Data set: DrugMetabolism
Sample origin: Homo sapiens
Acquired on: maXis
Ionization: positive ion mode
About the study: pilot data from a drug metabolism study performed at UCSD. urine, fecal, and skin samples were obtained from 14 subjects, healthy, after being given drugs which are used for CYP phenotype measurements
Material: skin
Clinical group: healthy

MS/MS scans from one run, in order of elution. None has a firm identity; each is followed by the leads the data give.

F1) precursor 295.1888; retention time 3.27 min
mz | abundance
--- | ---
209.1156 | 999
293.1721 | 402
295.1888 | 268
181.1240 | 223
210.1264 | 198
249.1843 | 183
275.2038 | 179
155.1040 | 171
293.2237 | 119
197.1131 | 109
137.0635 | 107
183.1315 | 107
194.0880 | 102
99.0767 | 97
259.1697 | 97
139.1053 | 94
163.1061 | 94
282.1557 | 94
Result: Composition C17H27O4+; not identified further. This scan alone may not settle the call.

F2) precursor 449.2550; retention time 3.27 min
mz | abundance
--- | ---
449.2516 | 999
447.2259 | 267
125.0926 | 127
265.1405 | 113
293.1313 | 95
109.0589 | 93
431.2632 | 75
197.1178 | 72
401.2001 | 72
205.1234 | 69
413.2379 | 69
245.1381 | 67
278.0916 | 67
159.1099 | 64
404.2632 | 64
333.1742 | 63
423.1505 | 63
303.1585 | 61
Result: Ion formula probably C25H37O7+. This scan alone may not settle the call.

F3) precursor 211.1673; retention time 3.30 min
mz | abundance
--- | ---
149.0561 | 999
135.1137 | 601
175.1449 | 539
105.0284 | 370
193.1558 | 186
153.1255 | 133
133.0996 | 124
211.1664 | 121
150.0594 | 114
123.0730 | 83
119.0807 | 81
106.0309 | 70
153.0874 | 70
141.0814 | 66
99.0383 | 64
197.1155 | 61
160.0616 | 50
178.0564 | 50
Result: Composition C13H23O2+; not identified further. This scan alone may not settle the call. Much of the strong signal is not assigned to this ion.

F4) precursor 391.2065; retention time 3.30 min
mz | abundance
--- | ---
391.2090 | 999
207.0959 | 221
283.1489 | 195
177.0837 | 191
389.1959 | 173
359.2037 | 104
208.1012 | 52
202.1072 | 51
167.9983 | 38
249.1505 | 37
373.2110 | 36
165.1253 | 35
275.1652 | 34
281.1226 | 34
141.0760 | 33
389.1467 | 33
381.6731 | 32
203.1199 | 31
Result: Ion formula probably C20H32NaO6+. This scan alone may not settle the call.

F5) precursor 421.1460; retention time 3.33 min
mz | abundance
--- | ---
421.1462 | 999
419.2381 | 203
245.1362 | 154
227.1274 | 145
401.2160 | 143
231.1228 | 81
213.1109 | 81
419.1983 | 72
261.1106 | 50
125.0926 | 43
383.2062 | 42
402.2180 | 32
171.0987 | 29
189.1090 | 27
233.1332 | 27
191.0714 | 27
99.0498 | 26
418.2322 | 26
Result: C19H26NaO9+; most likely C19H26O9 as [M+Na]+. No structure assigned. This ion alone may not settle the call. Estimated probability 0.88.
Peak assignments: 125.0926 = C6H14NaO+; 171.0987 = C7H16NaO3+; 191.0714 = C11H11O3+; 227.1274 = C12H19O4+; 231.1228 = C11H19O5+; 233.1332 = C18H17+; 421.1462 = C19H26NaO9+ (precursor)

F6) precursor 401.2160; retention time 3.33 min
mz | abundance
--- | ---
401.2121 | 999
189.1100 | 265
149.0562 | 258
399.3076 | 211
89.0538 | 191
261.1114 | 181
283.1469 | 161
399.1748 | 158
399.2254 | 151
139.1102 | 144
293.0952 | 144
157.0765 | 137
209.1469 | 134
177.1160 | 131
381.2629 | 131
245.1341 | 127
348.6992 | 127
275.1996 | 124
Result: Ion formula probably C20H33O8+. This ion alone may not settle the call. Much of the strong signal is not assigned to this ion.

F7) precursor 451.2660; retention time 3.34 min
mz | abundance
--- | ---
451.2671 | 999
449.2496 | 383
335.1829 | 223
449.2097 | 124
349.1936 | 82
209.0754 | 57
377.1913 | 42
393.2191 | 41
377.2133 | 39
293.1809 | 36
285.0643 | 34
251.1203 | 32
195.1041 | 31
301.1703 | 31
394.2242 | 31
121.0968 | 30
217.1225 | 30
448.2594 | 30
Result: Ion formula probably C23H40NaO7+. This spectrum alone may not be enough to confirm it.

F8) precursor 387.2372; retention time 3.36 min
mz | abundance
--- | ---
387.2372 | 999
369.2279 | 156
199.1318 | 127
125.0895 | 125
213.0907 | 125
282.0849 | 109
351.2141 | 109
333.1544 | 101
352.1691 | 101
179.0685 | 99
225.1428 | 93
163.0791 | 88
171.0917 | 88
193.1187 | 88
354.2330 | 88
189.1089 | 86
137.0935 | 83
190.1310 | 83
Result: Composition C20H35O7+; not identified further. This ion alone may not settle the call.

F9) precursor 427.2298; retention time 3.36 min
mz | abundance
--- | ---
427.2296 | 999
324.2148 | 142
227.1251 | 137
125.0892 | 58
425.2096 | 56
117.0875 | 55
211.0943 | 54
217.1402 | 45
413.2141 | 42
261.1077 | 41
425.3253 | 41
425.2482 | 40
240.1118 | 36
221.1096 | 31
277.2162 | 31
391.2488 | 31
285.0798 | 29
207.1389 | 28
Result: Composition C20H36NaO8+; not identified further. This ion alone may not settle the call.

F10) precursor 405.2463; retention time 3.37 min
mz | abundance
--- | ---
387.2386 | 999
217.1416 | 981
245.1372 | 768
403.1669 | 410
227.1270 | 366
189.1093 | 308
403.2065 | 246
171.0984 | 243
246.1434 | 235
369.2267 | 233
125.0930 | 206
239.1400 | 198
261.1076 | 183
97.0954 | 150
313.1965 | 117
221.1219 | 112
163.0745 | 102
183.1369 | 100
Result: Ion formula probably C20H37O8+.
Peak assignments: 163.0745 = C10H11O2+; 183.1369 = C11H19O2+; 189.1093 = C9H17O4+; 217.1416 = C11H21O4+; 227.1270 = C12H19O4+; 245.1372 = C12H21O5+; 313.1965 = C17H29O5+; 369.2267 = C20H33O6+; 387.2386 = C20H35O7+

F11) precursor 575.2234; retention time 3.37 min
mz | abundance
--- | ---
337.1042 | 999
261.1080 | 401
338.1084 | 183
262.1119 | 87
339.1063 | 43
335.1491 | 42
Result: Ion formula probably C31H36NaO9+. Estimated probability 0.60.
Peak assignments: 261.1080 = C13H18NaO4+; 335.1491 = C18H23O6+

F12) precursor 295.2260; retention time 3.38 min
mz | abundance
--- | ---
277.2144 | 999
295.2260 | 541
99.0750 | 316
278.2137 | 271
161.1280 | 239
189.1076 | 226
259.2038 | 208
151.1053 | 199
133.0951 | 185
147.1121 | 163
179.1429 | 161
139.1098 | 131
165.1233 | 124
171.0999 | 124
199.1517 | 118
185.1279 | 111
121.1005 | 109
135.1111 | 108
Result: Composition C18H31O3+; not identified further.

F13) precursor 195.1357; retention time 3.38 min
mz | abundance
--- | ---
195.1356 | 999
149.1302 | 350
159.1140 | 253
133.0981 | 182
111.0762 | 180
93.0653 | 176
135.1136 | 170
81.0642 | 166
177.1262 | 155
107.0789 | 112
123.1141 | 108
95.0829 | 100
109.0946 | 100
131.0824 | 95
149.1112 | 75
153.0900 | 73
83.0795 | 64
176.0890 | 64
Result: Composition C12H19O2+; not identified further.

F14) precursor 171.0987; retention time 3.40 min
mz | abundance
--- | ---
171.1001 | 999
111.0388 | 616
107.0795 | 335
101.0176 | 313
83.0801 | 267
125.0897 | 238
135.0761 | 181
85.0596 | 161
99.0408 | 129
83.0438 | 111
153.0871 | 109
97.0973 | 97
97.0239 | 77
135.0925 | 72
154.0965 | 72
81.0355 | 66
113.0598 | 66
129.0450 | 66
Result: Mass differences fit H2O to 153.0871, 2 H2O to 135.0761, C2H2O3 to 97.0973. No formula scored well. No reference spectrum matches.

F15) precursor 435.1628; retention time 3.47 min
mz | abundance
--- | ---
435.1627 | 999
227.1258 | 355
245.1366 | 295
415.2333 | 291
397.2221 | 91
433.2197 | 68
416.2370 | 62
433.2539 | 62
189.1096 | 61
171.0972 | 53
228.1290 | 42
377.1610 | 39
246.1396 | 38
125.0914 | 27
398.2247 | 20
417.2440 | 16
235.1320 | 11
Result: Ion formula probably C20H28NaO9+. This scan alone may not settle the call. Estimated probability 0.76.
Peak assignments: 125.0914 = C6H14NaO+; 171.0972 = C7H16NaO3+; 189.1096 = C9H17O4+; 377.1610 = C20H25O7+; 435.1627 = C20H28NaO9+ (precursor)

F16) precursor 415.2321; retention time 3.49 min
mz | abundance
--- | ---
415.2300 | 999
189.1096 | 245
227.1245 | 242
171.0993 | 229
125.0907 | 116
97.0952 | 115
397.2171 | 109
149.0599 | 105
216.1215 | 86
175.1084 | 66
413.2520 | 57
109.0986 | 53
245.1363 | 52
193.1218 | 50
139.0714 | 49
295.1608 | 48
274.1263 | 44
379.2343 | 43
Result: Composition C21H35O8+; not identified further. This ion alone may not settle the call.

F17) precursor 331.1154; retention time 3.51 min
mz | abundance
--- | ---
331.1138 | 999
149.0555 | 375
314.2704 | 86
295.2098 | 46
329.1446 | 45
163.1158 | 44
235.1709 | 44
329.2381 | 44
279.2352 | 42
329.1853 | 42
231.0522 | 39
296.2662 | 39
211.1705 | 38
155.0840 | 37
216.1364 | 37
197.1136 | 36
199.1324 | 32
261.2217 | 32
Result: Ion formula probably C16H20NaO6+.

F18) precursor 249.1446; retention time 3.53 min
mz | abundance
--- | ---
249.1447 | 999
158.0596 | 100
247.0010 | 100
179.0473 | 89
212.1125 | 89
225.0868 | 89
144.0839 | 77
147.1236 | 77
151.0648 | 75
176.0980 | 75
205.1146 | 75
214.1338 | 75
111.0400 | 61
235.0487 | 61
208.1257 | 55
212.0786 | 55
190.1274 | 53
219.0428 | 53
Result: Ion formula probably C13H22NaO3+. This ion alone may not settle the call.

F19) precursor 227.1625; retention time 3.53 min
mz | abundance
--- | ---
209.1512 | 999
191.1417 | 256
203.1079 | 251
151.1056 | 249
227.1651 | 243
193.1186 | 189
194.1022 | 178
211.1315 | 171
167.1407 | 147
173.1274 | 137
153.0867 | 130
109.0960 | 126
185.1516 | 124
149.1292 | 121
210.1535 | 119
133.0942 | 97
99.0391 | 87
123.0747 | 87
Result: Ion formula probably C13H23O3+. Estimated probability 0.54.
Peak assignments: 167.1407 = C11H19O+; 185.1516 = C11H21O2+; 191.1417 = C13H19O+; 209.1512 = C13H21O2+; 211.1315 = C12H19O3+; 227.1651 = C13H23O3+ (precursor)

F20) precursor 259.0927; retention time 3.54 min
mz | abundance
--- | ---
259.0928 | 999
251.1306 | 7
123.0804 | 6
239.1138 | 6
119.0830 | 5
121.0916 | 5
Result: Ion formula probably C13H16NaO4+. This scan alone may not settle the call.

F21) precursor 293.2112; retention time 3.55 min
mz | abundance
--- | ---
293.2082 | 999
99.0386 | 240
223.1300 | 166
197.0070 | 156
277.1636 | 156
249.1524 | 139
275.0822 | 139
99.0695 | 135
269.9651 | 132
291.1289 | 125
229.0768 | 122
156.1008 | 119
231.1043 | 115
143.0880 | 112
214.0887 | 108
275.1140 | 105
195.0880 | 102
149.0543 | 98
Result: Ion formula probably C18H29O3+. This scan alone may not settle the call. Much of the strong signal is not assigned to this ion.

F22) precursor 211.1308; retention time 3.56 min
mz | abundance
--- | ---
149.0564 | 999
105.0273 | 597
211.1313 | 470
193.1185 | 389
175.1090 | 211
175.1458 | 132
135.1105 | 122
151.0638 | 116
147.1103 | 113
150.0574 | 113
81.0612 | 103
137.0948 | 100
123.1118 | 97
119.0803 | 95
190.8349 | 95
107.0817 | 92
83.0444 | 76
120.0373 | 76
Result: Composition C12H19O3+; not identified further. This scan alone may not settle the call. Much of the strong signal is not assigned to this ion.

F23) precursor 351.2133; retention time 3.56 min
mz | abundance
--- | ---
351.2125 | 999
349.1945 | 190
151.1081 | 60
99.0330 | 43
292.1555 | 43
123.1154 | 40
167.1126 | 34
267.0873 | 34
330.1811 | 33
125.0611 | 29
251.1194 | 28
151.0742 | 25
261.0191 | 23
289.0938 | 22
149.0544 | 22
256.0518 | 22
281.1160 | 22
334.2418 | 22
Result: Ion formula probably C20H31O5+. This scan alone may not settle the call.

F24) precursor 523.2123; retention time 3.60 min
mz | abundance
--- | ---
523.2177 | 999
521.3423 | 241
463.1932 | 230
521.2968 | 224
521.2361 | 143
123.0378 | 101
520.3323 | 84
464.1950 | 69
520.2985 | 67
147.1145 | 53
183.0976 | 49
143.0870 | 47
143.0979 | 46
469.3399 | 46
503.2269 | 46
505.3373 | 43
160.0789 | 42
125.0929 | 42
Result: Ion formula probably C24H36NaO11+. This scan alone may not settle the call.

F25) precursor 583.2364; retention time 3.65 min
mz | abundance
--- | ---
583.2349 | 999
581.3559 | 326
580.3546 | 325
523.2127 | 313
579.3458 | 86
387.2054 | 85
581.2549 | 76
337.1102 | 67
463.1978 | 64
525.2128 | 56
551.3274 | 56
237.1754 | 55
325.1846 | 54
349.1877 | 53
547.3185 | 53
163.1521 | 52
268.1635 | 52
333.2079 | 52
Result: Ion formula probably C26H40NaO13+. This scan alone may not settle the call.
